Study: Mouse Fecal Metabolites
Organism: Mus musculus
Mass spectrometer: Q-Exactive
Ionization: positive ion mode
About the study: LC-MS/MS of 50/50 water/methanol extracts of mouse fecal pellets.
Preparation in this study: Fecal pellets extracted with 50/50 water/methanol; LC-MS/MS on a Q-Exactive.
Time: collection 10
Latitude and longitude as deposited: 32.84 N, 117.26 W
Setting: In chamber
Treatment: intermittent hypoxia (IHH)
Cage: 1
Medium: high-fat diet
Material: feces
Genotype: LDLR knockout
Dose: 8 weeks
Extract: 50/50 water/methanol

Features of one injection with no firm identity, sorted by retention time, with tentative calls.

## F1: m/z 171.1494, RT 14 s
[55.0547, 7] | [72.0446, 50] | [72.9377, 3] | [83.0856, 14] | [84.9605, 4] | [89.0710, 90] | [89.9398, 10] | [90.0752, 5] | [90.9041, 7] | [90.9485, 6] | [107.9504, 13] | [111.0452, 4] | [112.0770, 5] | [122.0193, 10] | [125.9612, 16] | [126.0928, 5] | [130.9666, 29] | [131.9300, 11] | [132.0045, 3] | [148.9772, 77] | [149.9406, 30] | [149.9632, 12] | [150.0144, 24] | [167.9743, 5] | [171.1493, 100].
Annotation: Best ion formula, uncertain: C9H19N2O+. This scan alone may not settle the call.

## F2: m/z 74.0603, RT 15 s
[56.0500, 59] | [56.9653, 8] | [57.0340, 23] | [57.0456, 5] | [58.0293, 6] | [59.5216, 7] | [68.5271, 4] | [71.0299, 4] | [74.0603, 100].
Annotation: C3H8NO+; most likely C3H7NO as [M+H]+. No structure assigned. Confidence 0.99.
Peak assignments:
  56.0500 C3H6N+ (loss of H2O)
  57.0340 C3H5O+ (loss of NH3)
  58.0293 C2H4NO+ (loss of CH4)
  74.0603 precursor
Structure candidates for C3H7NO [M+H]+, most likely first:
  Aminoacetone, CC(=O)CN 27%
  Propanamide, CCC(N)=O 4%
  3-Aminopropanal, NCCC=O 3%
  none of these 66%

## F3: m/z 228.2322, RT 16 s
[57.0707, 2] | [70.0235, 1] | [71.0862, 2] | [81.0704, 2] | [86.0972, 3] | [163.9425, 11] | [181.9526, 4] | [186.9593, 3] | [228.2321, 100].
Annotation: Best ion formula, uncertain: C14H30NO+.

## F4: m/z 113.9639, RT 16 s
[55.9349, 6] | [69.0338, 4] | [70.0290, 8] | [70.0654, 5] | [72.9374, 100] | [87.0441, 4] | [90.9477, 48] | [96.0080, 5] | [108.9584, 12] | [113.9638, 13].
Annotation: Reads as iron adduct ion (FeC2H4NO+). Confidence 0.97.

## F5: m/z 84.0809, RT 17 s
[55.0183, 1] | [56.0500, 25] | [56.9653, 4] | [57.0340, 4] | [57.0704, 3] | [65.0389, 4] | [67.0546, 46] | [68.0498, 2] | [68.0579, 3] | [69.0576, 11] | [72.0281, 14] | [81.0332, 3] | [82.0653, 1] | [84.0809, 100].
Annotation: C5H10N+; most likely C5H9N as [M+H]+. No structure assigned. Confidence 0.83.
Peak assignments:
  56.0500 C3H6N+ (loss of C2H4)
  57.0704 C4H9+ (loss of HCN)
  67.0546 C5H7+ (loss of NH3)
  84.0809 precursor

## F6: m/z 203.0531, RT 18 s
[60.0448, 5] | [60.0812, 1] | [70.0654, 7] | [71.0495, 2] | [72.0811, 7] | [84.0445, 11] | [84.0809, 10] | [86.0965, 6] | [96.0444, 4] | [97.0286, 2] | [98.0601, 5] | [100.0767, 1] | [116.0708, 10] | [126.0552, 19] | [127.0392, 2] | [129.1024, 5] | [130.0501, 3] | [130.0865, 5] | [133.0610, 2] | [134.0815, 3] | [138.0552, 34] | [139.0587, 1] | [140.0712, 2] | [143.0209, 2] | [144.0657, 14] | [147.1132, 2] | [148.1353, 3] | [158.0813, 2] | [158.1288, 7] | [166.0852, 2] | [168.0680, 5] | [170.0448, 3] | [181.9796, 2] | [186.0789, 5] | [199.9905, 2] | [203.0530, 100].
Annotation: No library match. No confident formula. Fragments with one fitting formula: 138.0552 C7H8NO2+, 130.0501 C5H8NO3+, 126.0552 C6H8NO2+, 84.0445 C4H6NO+, 71.0495 C4H7O+, 60.0448 C2H6NO+.

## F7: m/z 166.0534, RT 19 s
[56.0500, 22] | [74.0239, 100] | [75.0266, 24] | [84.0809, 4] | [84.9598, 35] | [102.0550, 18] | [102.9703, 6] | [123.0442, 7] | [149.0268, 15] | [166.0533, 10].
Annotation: Likely Methionine sulfoxide, C[S+]([O-])CCC(N)C(=O)O (C5H11NO3S, [M+H]+). Class: Carboxylic acids and derivatives. Confidence 0.81.
Peak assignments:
  56.0500 C3H6N+
  74.0239 C2H4NO2+ (loss of C3H8OS)
  102.0550 C4H8NO2+ (piece *CCC(N)C(=O)O)
  149.0268 C5H9O3S+ (loss of NH3)
  166.0533 precursor
Structure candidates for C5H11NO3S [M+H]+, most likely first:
  Methionine sulfoxide, C[S+]([O-])CCC(N)C(=O)O 81%
  none of these 19%

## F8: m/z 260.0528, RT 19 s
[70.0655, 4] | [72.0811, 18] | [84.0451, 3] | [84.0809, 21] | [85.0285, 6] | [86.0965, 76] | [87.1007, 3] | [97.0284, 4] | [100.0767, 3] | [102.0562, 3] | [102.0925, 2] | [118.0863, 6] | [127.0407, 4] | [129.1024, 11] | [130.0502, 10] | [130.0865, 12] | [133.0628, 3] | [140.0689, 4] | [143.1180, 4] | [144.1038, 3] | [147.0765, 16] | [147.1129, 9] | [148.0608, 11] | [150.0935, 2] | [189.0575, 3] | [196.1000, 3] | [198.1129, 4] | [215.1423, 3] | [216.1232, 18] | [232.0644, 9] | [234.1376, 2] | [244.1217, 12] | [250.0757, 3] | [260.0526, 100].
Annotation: C8H15KNO6+; most likely C8H15NO6 as [M+K]+. No structure assigned. This ion alone may not settle the call. Confidence 0.75.
Peak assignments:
  70.0655 C4H8N+
  72.0811 C4H10N+
  84.0451 C4H6NO+
  84.0809 C5H10N+
  85.0285 C4H5O2+
  86.0965 C5H12N+
  97.0284 C5H5O2+
  100.0767 C5H10NO+
  118.0863 C5H12NO2+
  130.0502 C5H8NO3+
  130.0865 C6H12NO2+
  148.0608 C5H10NO4+
  260.0526 precursor

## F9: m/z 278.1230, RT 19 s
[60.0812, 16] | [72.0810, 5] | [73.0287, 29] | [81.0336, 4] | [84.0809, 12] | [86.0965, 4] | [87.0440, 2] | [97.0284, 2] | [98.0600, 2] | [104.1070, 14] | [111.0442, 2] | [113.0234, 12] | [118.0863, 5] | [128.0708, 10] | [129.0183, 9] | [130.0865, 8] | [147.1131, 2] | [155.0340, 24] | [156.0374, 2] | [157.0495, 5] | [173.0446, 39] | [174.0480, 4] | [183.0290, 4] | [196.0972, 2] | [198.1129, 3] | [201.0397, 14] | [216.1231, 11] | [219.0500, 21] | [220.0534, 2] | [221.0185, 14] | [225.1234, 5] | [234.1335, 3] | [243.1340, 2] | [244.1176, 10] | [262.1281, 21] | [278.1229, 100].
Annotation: Best ion formula, uncertain: C11H20NO7+. Confidence 0.88.
Peak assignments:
  60.0812 C3H10N+
  72.0810 C4H10N+
  73.0287 C3H5O2+
  81.0336 C5H5O+
  84.0809 C5H10N+
  86.0965 C5H12N+
  87.0440 C4H7O2+
  97.0284 C5H5O2+
  98.0600 C5H8NO+
  104.1070 C5H14NO+
  111.0442 C6H7O2+
  113.0234 C5H5O3+
  118.0863 C5H12NO2+
  128.0708 C6H10NO2+
  129.0183 C5H5O4+
  130.0865 C6H12NO2+
  157.0495 C7H9O4+
  173.0446 C7H9O5+
  183.0290 C8H7O5+ (loss of C3H13NO2)
  196.0972 C10H14NO3+ (loss of CH6O4)
  198.1129 C10H16NO3+ (loss of CH4O4)
  201.0397 C8H9O6+ (loss of C3H11NO)
  216.1231 C10H18NO4+ (loss of CH2O3)
  219.0500 C8H11O7+ (loss of C3H9N)
  234.1335 C10H20NO5+ (loss of CO2)
  278.1229 precursor
Structure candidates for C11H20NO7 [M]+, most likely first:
  C[N+](C)(C)CCOC(=O)CC(O)(CC(=O)O)C(=O)O 30%
  C[N+](C)(C)CCOC(=O)C(O)(CC(=O)O)CC(=O)O 11%
  C[N+](C)(C)CCOC(=O)CC(C(=O)O)C(O)C(=O)O 11%
  C[N+](C)(C)CCOC(=O)C(O)C(CC(=O)O)C(=O)O 7%
  none of these 41%

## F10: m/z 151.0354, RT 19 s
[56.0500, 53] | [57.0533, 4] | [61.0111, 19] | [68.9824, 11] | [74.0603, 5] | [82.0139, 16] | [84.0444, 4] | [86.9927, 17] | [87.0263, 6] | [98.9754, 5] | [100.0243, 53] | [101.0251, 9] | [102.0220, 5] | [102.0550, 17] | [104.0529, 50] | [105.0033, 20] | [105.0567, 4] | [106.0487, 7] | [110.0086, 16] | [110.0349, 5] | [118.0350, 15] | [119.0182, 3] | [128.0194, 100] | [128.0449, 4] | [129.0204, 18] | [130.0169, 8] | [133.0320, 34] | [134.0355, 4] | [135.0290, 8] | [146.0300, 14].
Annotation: Reads as magnesium adduct ion (MgC5H7N2O2+). This scan alone may not settle the call. Confidence 0.77.

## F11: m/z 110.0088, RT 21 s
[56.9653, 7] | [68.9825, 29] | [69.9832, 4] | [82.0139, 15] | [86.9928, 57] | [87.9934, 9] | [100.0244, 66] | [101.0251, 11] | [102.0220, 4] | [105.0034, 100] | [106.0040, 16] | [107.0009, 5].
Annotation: Reads as magnesium adduct ion (MgC3H4NO2+). Confidence 0.96.

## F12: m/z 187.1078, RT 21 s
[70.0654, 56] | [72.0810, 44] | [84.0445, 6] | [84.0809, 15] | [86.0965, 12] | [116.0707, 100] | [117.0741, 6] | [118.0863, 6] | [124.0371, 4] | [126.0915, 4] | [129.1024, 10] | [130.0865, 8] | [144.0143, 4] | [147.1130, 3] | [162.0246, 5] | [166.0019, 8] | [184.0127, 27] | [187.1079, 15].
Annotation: [M+H]+ of C8H14N2O3; probably Alanyl-proline, CC(N)C(=O)N1CCCC1C(=O)O or a near isomer. Class: Carboxylic acids and derivatives. Confidence 0.73.
Peak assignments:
  70.0654 C4H8N+
  72.0810 C4H10N+
  84.0445 C4H6NO+
  84.0809 C5H10N+
  86.0965 C5H12N+
  116.0707 C5H10NO2+ (loss of C3H5NO)
  118.0863 C5H12NO2+ (loss of C3H3NO)
  129.1024 C6H13N2O+ (loss of C2H2O2)
  130.0865 C6H12NO2+ (loss of C2H3NO)
  187.1079 precursor
Structure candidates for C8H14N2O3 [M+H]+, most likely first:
  Alanyl-proline, CC(N)C(=O)N1CCCC1C(=O)O 73%
  none of these 27%

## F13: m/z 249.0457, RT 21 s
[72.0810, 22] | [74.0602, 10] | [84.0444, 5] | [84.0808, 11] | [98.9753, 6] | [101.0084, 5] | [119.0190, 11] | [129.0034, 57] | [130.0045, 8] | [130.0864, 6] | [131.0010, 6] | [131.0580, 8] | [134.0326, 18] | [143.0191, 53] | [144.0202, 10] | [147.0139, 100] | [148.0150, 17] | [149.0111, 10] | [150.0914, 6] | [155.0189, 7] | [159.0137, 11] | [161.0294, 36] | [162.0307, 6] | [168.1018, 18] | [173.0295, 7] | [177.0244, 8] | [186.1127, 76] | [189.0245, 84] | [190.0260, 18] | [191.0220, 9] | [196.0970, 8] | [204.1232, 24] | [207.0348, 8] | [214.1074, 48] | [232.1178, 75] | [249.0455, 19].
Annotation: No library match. No confident formula. Losses from the precursor: C2H4O2 to 189.0245.

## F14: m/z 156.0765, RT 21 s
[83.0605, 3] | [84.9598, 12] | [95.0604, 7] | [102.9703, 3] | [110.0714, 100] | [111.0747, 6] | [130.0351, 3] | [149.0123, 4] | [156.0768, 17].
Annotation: Likely histidine, NC(Cc1c[nH]cn1)C(=O)O (C6H9N3O2, [M+H]+). Class: Carboxylic acids and derivatives. Confidence 0.87.
Peak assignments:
  95.0604 C5H7N2+ (loss of CH3NO2)
  110.0714 C5H8N3+ histidine immonium
  156.0768 precursor
Structure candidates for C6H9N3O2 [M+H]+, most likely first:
  histidine, NC(Cc1c[nH]cn1)C(=O)O 87%
  none of these 13%

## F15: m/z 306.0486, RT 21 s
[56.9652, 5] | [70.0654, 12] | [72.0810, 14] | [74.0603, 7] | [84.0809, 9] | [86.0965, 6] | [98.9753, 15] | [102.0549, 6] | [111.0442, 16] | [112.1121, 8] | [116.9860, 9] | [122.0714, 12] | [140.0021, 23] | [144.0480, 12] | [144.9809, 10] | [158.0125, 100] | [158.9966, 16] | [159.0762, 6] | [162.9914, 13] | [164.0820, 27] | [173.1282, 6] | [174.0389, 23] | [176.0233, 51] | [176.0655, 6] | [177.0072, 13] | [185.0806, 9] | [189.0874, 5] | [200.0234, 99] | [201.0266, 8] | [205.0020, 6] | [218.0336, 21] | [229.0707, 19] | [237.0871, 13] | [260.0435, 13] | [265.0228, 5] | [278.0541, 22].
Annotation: Reads as metal adduct ion. Confidence 0.52.

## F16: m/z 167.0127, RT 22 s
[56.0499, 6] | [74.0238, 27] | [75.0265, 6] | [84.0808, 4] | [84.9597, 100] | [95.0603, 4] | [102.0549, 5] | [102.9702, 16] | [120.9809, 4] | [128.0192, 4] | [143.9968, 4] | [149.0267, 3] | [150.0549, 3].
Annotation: Reads as calcium adduct ion (CaC5H7N2O2+). This scan alone may not settle the call. Confidence 0.87.
